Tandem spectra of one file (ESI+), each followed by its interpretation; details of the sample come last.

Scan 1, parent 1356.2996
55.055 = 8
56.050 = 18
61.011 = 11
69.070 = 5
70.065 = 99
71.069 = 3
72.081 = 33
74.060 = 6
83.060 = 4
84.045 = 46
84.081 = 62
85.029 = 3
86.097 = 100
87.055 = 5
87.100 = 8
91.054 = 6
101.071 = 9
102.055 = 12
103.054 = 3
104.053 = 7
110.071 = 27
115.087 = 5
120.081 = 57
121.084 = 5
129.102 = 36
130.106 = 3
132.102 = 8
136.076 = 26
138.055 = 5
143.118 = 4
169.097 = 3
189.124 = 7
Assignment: Fragments with one fitting formula: 136.076 C8H10NO+, 132.102 C6H14NO2+, 129.102 C6H13N2O+, 120.081 C8H10N+, 115.087 C5H11N2O+, 110.071 C5H8N3+, 102.055 C4H8NO2+, 101.071 C4H9N2O+, 91.054 C7H7+, 86.097 C5H12N+, 84.081 C5H10N+, 84.045 C4H6NO+, 74.060 C3H8NO+, 72.081 C4H10N+, 70.065 C4H8N+, 56.050 C3H6N+, 55.055 C4H7+. Possible markers: 136.076 (tyrosine immonium), 120.081 (phenylalanine immonium), 110.071 (histidine immonium). Retention 226 s.

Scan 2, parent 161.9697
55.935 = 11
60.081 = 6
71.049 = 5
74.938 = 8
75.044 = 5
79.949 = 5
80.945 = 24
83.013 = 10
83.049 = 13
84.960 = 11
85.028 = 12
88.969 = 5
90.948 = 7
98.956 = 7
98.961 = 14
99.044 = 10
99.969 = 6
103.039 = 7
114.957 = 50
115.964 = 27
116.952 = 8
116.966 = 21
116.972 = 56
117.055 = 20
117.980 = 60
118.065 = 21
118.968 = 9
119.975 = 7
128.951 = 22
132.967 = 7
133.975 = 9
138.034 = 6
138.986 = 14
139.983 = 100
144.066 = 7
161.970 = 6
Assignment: Reads as inorganic or metal-containing ion. Retention 153 s.

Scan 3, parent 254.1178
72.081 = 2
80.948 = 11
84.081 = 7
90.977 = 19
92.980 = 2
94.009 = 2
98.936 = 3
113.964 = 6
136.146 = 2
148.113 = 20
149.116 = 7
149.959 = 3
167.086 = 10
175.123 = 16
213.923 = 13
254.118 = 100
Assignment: The ion is C16H16NO2+. This scan alone may not settle the call. Retention 45 s.

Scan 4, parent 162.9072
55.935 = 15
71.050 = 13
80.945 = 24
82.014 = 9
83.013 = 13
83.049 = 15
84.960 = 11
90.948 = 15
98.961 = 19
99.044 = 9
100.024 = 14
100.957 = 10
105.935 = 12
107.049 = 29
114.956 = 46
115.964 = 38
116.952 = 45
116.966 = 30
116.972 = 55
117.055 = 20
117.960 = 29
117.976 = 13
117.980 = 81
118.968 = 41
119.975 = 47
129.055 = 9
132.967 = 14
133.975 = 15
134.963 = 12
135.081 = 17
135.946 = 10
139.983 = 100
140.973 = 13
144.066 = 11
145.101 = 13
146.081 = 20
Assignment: Reads as inorganic or metal-containing ion. Retention 215 s.

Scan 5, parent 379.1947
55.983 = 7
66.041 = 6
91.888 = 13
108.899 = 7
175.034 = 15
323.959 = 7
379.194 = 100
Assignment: The ion is C15H32NaO9+. Another ion of the same compound would help confirm this. Retention 117 s.

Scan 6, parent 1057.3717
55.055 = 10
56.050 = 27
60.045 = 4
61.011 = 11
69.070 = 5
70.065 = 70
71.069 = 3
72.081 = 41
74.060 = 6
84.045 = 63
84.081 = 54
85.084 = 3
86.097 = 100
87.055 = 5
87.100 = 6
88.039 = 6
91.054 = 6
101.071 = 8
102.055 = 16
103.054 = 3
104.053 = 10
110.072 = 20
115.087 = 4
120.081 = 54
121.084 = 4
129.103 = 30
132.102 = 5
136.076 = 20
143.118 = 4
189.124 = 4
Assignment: Fragments with one fitting formula: 136.076 C8H10NO+, 132.102 C6H14NO2+, 129.103 C6H13N2O+, 120.081 C8H10N+, 110.072 C5H8N3+, 102.055 C4H8NO2+, 101.071 C4H9N2O+, 91.054 C7H7+, 88.039 C3H6NO2+, 87.055 C3H7N2O+, 86.097 C5H12N+, 84.081 C5H10N+, 84.045 C4H6NO+, 74.060 C3H8NO+, 72.081 C4H10N+, 70.065 C4H8N+, 56.050 C3H6N+, 55.055 C4H7+. Possible markers: 136.076 (tyrosine immonium), 120.081 (phenylalanine immonium), 110.072 (histidine immonium). Retention 218 s.

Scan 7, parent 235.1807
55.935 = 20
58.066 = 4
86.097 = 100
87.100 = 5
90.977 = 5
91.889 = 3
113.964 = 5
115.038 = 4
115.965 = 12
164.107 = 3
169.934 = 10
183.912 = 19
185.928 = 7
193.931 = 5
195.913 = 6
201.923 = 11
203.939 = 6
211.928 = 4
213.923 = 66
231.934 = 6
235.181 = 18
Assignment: Best ion formula, uncertain: C14H23N2O+. Some main peaks are unassigned, so the spectrum may be mixed. Retention 136 s.

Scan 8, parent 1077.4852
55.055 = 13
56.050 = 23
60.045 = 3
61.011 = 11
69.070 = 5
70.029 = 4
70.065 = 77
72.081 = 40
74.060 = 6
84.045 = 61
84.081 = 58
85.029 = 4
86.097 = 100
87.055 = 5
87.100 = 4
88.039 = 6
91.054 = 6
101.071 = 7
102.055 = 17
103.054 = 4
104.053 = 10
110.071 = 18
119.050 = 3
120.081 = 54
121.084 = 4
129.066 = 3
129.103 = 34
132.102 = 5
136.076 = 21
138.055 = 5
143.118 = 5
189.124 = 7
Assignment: Fragments with one fitting formula: 143.118 C7H15N2O+, 136.076 C8H10NO+, 132.102 C6H14NO2+, 129.103 C6H13N2O+, 120.081 C8H10N+, 110.071 C5H8N3+, 102.055 C4H8NO2+, 101.071 C4H9N2O+, 91.054 C7H7+, 88.039 C3H6NO2+, 87.055 C3H7N2O+, 86.097 C5H12N+, 84.081 C5H10N+, 84.045 C4H6NO+, 74.060 C3H8NO+, 72.081 C4H10N+, 70.065 C4H8N+, 56.050 C3H6N+, 55.055 C4H7+. Possible markers: 136.076 (tyrosine immonium), 120.081 (phenylalanine immonium), 110.071 (histidine immonium). Retention 227 s.

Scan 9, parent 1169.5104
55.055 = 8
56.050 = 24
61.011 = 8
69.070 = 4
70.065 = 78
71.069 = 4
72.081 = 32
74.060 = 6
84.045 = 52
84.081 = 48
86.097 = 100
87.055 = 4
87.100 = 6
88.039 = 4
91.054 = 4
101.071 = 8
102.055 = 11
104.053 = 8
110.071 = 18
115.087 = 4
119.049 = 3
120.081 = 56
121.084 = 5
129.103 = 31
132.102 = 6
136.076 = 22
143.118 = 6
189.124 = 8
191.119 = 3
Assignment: Fragments with one fitting formula: 143.118 C7H15N2O+, 136.076 C8H10NO+, 132.102 C6H14NO2+, 129.103 C6H13N2O+, 120.081 C8H10N+, 110.071 C5H8N3+, 102.055 C4H8NO2+, 101.071 C4H9N2O+, 86.097 C5H12N+, 84.081 C5H10N+, 84.045 C4H6NO+, 74.060 C3H8NO+, 72.081 C4H10N+, 70.065 C4H8N+, 56.050 C3H6N+, 55.055 C4H7+. Possible markers: 136.076 (tyrosine immonium), 120.081 (phenylalanine immonium), 110.071 (histidine immonium). Retention 226 s.

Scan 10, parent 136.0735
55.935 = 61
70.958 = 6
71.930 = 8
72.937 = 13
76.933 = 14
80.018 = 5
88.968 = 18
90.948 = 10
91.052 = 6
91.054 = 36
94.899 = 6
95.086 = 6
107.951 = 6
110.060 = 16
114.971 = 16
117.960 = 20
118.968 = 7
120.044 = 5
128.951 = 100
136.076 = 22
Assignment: The ion is C6H11NNaO+. Another ion of the same compound would help confirm this. Some main peaks are unassigned, so the spectrum may be mixed. Retention 53 s.

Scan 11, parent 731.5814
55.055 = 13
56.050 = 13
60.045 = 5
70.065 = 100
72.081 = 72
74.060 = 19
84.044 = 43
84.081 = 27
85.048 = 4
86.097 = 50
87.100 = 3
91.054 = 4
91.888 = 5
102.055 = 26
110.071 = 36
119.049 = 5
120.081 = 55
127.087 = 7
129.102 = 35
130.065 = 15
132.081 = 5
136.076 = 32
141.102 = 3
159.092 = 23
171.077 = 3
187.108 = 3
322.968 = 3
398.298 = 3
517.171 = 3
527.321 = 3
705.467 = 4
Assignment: Fragments with one fitting formula: 159.092 C10H11N2+, 136.076 C8H10NO+, 130.065 C9H8N+, 129.102 C6H13N2O+, 127.087 C6H11N2O+, 120.081 C8H10N+, 110.071 C5H8N3+, 102.055 C4H8NO2+, 86.097 C5H12N+, 84.081 C5H10N+, 84.044 C4H6NO+, 74.060 C3H8NO+, 72.081 C4H10N+, 70.065 C4H8N+, 60.045 C2H6NO+, 56.050 C3H6N+, 55.055 C4H7+. Possible markers: 159.092 (tryptophan immonium), 136.076 (tyrosine immonium), 130.065 (indole methylene). Retention 228 s.

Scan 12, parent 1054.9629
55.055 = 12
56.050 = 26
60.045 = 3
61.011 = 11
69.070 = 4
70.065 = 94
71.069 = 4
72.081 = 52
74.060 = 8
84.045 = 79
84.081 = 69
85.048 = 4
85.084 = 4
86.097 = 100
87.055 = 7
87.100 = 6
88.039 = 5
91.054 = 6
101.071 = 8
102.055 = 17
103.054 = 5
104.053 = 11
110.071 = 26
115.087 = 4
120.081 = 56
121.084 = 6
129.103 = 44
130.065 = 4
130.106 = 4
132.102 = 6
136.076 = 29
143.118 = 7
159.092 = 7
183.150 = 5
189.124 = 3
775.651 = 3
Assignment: Fragments with one fitting formula: 159.092 C10H11N2+, 143.118 C7H15N2O+, 136.076 C8H10NO+, 132.102 C6H14NO2+, 129.103 C6H13N2O+, 120.081 C8H10N+, 110.071 C5H8N3+, 103.054 C8H7+, 102.055 C4H8NO2+, 101.071 C4H9N2O+, 91.054 C7H7+, 88.039 C3H6NO2+, 87.055 C3H7N2O+, 86.097 C5H12N+, 84.081 C5H10N+, 84.045 C4H6NO+, 74.060 C3H8NO+, 72.081 C4H10N+, 70.065 C4H8N+, 56.050 C3H6N+, 55.055 C4H7+. Possible markers: 136.076 (tyrosine immonium), 120.081 (phenylalanine immonium), 110.071 (histidine immonium). Retention 221 s.

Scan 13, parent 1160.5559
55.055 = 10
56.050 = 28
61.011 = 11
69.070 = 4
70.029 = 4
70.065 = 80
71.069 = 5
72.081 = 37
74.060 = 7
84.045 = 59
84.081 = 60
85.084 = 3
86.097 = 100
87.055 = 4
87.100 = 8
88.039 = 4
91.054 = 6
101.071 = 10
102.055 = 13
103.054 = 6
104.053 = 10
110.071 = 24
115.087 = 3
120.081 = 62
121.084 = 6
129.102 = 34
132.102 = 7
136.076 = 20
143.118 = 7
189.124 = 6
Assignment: Fragments with one fitting formula: 143.118 C7H15N2O+, 136.076 C8H10NO+, 132.102 C6H14NO2+, 129.102 C6H13N2O+, 120.081 C8H10N+, 110.071 C5H8N3+, 103.054 C8H7+, 102.055 C4H8NO2+, 101.071 C4H9N2O+, 91.054 C7H7+, 86.097 C5H12N+, 84.081 C5H10N+, 84.045 C4H6NO+, 74.060 C3H8NO+, 72.081 C4H10N+, 70.065 C4H8N+, 56.050 C3H6N+, 55.055 C4H7+. Possible markers: 136.076 (tyrosine immonium), 120.081 (phenylalanine immonium), 110.071 (histidine immonium). Retention 222 s.

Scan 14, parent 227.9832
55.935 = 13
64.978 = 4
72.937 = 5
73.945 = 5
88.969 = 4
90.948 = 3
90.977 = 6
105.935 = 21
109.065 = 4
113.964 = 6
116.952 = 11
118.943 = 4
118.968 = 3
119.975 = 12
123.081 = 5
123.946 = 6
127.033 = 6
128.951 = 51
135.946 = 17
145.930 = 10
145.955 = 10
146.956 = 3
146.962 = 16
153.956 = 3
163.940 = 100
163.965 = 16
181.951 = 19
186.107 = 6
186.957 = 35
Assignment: Reads as inorganic or metal-containing ion. Retention 137 s.

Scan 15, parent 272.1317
60.081 = 13 [C3H10N+]
71.049 = 6 [C4H7O+]
74.097 = 7 [C4H12N+ (C9H10O3S lost)]
81.070 = 6 [C6H9+ (C7H13NO3S lost)]
83.086 = 6 [C6H11+ (C7H11NO3S lost)]
85.029 = 83 [C4H5O2+ (C9H17NOS lost)]
93.070 = 100 [C7H9+ (C6H13NO3S lost)]
94.073 = 10
105.070 = 10 [C8H9+ (C5H13NO3S lost)]
107.086 = 15 [C8H11+ (C5H11NO3S lost)]
109.101 = 10 [C8H13+ (C5H9NO3S lost)]
110.097 = 10 [C7H12N+ (C6H10O3S lost)]
111.044 = 6 [C6H7O2+ (C7H15NOS lost)]
122.027 = 7 [C3H8NO2S+ (C10H14O lost)]
125.042 = 12 [C7H9S+ (C6H13NO3 lost)]
125.097 = 12 [C8H13O+ (C5H9NO2S lost)]
131.086 = 6 [C10H11+ (C3H11NO3S lost)]
133.102 = 81 [C10H13+ (C3H9NO3S lost)]
134.105 = 8
144.102 = 6 [C7H14NO2+ (C6H8OS lost)]
149.096 = 10 [C10H13O+ (C3H9NO2S lost)]
151.112 = 22 [C10H15O+ (C3H7NO2S lost)]
167.107 = 8 [C10H15O2+ (C3H7NOS lost)]
179.996 = 6
183.084 = 6 [C10H15OS+ (C3H7NO2 lost)]
206.998 = 6
209.118 = 6 [C12H17O3+ (CH5NS lost)]
213.112 = 13
214.090 = 8 [C10H16NO2S+ (C3H6O lost)]
221.930 = 7
230.892 = 6
231.006 = 7
232.977 = 10
248.902 = 7
249.926 = 7
272.132 = 72 [precursor]
Assignment: Ion C13H22NO3S+, likely [M+H]+ of C13H21NO3S; structure open. Retention 166 s.

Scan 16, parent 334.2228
89.016 = 4
95.086 = 6 [C7H11+]
97.065 = 7 [C6H9O+]
111.044 = 5 [C6H7O2+]
123.081 = 26 [C8H11O+]
129.091 = 5 [C7H13O2+]
141.091 = 11 [C8H13O2+ (C8H19NO4 lost)]
149.055 = 11
151.076 = 42 [C9H11O2+ (C7H21NO4 lost)]
162.055 = 8 [C9H8NO2+ (C7H24O4 lost)]
169.086 = 58 [C9H13O3+ (C7H19NO3 lost)]
187.097 = 100 [C9H15O4+ (C7H17NO2 lost)]
227.118 = 9
231.061 = 10
241.097 = 11
242.100 = 6
255.113 = 54
255.160 = 21 [C14H23O4+ (C2H9NO2 lost)]
256.117 = 49
270.869 = 14
271.155 = 8 [C14H23O5+ (C2H9NO lost)]
273.170 = 12 [C14H25O5+ (C2H7NO lost)]
283.108 = 10
284.111 = 13
301.118 = 18
302.121 = 11
303.925 = 4
Assignment: Best ion formula, uncertain: C16H32NO6+. Retention 179 s.

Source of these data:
Species: Homo sapiens
Mass spectrometer: Q Exactive
Study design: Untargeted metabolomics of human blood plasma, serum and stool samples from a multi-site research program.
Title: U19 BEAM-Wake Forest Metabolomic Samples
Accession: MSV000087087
